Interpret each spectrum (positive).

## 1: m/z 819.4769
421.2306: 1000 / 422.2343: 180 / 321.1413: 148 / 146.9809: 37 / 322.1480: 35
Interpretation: Ion formula probably C36H78NaO14P2+. (p = 0.82). Observed at 622 s.
Peak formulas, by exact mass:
  321.1413 C12H27NaO6P+

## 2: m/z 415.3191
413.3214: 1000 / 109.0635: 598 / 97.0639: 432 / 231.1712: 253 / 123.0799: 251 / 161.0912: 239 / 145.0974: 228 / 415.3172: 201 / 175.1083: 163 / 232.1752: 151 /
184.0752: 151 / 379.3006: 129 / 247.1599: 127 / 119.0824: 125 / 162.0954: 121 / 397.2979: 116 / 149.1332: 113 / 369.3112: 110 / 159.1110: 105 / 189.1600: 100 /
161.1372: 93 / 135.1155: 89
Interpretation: Composition C27H43O3+; not identified further. Some main peaks are unassigned, so the spectrum may be mixed. Observed at 433 s.

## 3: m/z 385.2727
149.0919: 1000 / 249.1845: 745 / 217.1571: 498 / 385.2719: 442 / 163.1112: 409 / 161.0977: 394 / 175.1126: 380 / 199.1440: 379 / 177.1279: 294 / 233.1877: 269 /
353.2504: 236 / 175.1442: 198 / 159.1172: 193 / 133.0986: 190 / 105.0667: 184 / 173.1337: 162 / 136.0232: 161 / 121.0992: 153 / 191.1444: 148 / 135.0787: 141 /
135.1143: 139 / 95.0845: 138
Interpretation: Composition C25H37O3+; not identified further. Observed at 426 s.

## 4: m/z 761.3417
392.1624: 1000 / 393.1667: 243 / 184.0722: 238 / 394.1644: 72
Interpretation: Ion formula probably C44H54N2NaO4S2+. Another ion of the same compound would help confirm this. (p = 0.69). Observed at 406 s.
Peak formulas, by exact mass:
  184.0722 C10H11NNaO+

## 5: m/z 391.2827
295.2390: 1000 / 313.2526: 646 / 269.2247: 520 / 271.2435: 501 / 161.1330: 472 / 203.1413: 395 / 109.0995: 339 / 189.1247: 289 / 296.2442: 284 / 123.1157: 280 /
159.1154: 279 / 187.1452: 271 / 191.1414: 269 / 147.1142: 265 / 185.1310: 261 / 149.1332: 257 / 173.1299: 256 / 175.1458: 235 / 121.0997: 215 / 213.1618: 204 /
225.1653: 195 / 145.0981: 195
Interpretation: Composition C24H39O4+; not identified further. Observed at 369 s.

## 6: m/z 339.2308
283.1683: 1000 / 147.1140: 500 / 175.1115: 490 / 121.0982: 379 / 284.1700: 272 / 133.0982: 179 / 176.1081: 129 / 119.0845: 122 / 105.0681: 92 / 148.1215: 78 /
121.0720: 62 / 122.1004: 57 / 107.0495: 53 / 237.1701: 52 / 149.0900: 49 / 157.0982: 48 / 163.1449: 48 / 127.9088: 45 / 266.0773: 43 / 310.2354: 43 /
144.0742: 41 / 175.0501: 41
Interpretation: Ion formula probably C23H31O2+. Possibly formed in the source. (p = 0.51). Observed at 377 s.
Peak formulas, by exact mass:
  105.0681 C8H9+
  119.0845 C9H11+
  175.1115 C12H15O+
  283.1683 C19H23O2+ (loss of C4H8)

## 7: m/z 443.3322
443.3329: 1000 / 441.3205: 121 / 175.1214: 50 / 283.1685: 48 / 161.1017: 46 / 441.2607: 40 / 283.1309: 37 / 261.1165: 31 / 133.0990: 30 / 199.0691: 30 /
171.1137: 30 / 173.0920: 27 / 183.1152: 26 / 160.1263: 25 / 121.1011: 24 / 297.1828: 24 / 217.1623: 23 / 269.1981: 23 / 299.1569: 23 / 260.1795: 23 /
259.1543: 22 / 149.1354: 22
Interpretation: Low-mass fragments fit 121.1011 C9H13+. Observed at 415 s.

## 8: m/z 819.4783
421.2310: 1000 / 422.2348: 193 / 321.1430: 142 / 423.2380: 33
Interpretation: Ion formula probably C36H78NaO14P2+. (p = 0.82). Observed at 686 s.

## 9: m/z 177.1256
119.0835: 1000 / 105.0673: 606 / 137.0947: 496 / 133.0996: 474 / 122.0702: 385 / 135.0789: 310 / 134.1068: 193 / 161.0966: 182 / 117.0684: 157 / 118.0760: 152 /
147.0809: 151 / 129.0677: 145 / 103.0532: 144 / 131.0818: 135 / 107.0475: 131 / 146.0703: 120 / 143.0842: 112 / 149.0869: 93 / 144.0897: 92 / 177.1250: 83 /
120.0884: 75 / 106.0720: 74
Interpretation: Ion formula probably C12H17O+. Some main peaks are unassigned, so the spectrum may be mixed. Observed at 437 s.

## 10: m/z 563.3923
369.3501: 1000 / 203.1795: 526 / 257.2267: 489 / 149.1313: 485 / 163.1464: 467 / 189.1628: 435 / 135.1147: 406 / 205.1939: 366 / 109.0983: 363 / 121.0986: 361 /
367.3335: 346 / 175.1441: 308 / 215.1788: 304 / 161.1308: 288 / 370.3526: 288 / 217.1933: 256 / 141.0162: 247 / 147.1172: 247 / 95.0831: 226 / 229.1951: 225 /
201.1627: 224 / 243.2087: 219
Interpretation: Low-mass fragments fit 163.1464 C12H19+, 161.1308 C12H17+, 149.1313 C11H17+. Observed at 374 s.

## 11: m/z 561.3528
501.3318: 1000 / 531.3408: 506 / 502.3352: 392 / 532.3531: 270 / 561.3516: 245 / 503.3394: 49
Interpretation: Ion formula probably C34H50NaO5+. (p = 0.62). Observed at 514 s.
Peak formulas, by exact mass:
  531.3408 C33H48NaO4+ (loss of CH2O)
  561.3516 C34H50NaO5+ precursor

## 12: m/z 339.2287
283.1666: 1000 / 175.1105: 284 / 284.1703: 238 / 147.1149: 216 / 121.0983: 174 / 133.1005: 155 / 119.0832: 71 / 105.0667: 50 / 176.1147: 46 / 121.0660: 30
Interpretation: Ion formula probably C21H32NaO2+. Another ion of the same compound would help confirm this. Observed at 414 s.

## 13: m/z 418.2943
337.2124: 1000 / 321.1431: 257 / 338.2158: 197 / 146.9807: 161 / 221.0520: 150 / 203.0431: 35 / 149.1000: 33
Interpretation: Ranked ion formulas (unconfirmed): C25H40NO4+ (score 0.09, explains 27%). Observed at 396 s.

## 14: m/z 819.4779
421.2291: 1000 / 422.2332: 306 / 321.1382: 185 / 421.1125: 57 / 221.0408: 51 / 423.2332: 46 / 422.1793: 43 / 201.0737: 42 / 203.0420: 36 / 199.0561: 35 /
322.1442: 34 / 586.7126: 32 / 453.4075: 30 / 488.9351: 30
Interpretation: Ion formula probably C36H78NaO14P2+. (p = 0.82). Observed at 765 s.
Peak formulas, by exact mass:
  201.0737 C9H13O5+
Chance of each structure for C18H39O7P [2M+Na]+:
  Tri(butoxyethyl)phosphate, CCCCOCCOP(=O)(OCCOCCCC)OCCOCCCC: 30%
  other: 70%

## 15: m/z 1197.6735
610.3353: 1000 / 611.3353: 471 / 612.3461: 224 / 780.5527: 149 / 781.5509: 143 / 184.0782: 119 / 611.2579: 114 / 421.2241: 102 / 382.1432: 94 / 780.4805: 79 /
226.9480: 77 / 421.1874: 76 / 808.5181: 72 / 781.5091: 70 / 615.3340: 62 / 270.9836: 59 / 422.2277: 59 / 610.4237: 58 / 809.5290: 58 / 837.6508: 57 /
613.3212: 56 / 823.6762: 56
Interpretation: Ion formula probably C66H98N2NaO16+. Some main peaks are unassigned, so the spectrum may be mixed. Observed at 508 s.

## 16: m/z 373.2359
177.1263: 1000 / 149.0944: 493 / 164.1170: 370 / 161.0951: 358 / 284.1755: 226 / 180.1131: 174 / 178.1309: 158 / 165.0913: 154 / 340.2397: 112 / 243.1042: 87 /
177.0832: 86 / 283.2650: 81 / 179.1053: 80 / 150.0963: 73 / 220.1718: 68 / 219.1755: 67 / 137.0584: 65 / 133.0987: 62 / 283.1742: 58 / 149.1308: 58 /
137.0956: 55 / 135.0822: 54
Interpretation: Ion C23H33O4+, likely [M+H]+ of C23H32O4; structure open. (p = 0.74). Observed at 419 s.
Peak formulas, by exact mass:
  137.0584 C8H9O2+
  137.0956 C9H13O+
  149.0944 C10H13O+
  149.1308 C11H17+
  161.0951 C11H13O+
  177.1263 C12H17O+
  179.1053 C11H15O2+
  180.1131 C11H16O2+•
  284.1755 C19H24O2+•

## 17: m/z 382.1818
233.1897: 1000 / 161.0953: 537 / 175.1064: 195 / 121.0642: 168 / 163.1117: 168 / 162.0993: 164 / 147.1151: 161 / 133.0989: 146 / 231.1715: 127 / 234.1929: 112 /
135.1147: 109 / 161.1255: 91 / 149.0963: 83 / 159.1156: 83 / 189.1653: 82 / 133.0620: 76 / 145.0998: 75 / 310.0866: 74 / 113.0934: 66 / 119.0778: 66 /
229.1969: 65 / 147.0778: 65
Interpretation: Low-mass fragments fit 159.1156 C12H15+, 147.1151 C11H15+, 145.0998 C11H13+, 121.0642 C8H9O+. Observed at 433 s.

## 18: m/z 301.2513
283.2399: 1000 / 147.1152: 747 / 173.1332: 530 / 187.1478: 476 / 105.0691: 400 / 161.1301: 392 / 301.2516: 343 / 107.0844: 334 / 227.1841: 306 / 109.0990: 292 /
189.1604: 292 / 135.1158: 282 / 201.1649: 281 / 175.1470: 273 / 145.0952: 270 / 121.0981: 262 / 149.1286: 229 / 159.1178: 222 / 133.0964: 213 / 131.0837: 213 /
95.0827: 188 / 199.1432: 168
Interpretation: Ion formula probably C21H33O+. Another ion of the same compound would help confirm this. Observed at 374 s.

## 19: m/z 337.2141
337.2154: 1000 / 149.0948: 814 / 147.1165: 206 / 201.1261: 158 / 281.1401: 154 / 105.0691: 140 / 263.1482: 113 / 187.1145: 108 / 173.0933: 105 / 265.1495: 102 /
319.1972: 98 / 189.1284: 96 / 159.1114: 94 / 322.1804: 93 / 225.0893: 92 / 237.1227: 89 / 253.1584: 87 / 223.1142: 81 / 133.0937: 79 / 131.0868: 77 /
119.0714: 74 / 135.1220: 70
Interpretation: Ion formula probably C23H29O2+. (p = 0.84). Observed at 396 s.
Peak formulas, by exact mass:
  105.0691 C8H9+
  147.1165 C11H15+
  149.0948 C10H13O+
  201.1261 C14H17O+
  225.0893 C15H13O2+
  337.2154 C23H29O2+ precursor
Chance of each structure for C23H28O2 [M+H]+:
  4,4,4',4',6,6'-hexamethyl-2,2'-spirobi[3H-chromene], Cc1ccc2c(c1)C(C)(C)CC1(CC(C)(C)c3cc(C)ccc3O1)O2: 21%
  4,4,4',4',7,7'-hexamethyl-2,2'-spirobi[3H-chromene], Cc1ccc2c(c1)OC1(CC2(C)C)CC(C)(C)c2ccc(C)cc2O1: 14%
  1,1,1',1',6,6'-hexamethyl-3,3'-spirobi[2H-indene]-5,5'-diol, Cc1cc2c(cc1O)C1(CC2(C)C)CC(C)(C)c2cc(C)c(O)cc21: 10%
  4,4,4',4',6',7-hexamethyl-2,2'-spirobi[3H-chromene], Cc1ccc2c(c1)OC1(CC2(C)C)CC(C)(C)c2cc(C)ccc2O1: 9%
  other: 46%

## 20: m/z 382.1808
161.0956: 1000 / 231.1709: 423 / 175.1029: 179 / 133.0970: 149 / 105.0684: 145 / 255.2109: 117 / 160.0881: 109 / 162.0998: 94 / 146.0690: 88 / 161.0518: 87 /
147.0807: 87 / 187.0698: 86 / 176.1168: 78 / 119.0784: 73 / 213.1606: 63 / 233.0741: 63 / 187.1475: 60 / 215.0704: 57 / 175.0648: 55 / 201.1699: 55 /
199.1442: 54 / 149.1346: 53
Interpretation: Low-mass fragments fit 105.0684 C8H9+. Observed at 392 s.

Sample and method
Source given for the study: animalia
Acquired on: maXis
Preparation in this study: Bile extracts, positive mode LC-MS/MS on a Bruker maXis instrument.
Material: bile
Method: positive mode LC-MS/MS, maXis
Dataset: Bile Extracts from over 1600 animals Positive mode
Tags: Bile Acids, Animals, Bile Salts
Accession: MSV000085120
